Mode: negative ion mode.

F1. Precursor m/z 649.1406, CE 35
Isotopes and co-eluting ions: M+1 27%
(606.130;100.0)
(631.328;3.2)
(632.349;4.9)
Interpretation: Best ion formula, uncertain: C29H29O17-. This scan alone may not settle the call. Much of the strong signal is not assigned to this ion. Elutes at 47.5 min.

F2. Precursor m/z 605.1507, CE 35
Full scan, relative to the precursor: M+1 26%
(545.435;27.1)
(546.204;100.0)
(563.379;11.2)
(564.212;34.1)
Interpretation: The ion is C28H29O15-. This scan alone may not settle the call. Much of the strong signal is not assigned to this ion. Elutes at 47.5 min.

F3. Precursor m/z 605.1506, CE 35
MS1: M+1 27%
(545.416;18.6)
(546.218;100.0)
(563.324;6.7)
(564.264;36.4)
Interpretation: The ion is C28H29O15-. This scan alone may not settle the call. Much of the strong signal is not assigned to this ion. Elutes at 47.6 min.

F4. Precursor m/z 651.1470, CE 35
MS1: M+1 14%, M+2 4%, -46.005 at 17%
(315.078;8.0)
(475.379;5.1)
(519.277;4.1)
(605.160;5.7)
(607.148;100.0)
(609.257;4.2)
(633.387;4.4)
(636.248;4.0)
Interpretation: Ranked ion formulas (unconfirmed): C31H27N2O14- 0.19; C32H31N2O9S2- 0.18. Elutes at 47.6 min.

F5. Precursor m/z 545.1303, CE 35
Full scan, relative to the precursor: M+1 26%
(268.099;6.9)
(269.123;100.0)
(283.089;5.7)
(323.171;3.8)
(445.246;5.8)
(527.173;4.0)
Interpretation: The ion is C26H25O13-. This ion alone may not settle the call. Elutes at 47.6 min.

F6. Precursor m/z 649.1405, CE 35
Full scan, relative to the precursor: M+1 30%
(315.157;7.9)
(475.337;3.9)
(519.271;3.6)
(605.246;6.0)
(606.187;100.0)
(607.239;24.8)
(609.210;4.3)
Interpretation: Best ion formula, uncertain: C29H29O17-. This scan alone may not settle the call. Much of the strong signal is not assigned to this ion. Elutes at 47.6 min.

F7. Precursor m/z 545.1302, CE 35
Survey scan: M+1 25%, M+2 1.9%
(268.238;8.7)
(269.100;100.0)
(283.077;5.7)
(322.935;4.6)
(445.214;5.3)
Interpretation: The ion is C26H25O13-. This ion alone may not settle the call. Elutes at 47.6 min.

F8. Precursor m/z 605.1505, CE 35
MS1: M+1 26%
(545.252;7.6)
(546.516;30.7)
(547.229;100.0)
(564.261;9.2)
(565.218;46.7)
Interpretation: Best ion formula, uncertain: C28H29O15-. Much of the strong signal is not assigned to this ion. Elutes at 47.7 min.

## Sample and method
Listed for the study as a whole: Petroselinum crispum, blank sample
MS platform: LTQ-FT (Thermo Fisher Scientific)
Sample metadata: treatment: greenhouse grown, 34S labeled; tissue: shoot; organism: Petroselinum crispum
Dataset: LC-MS analysis of parsley
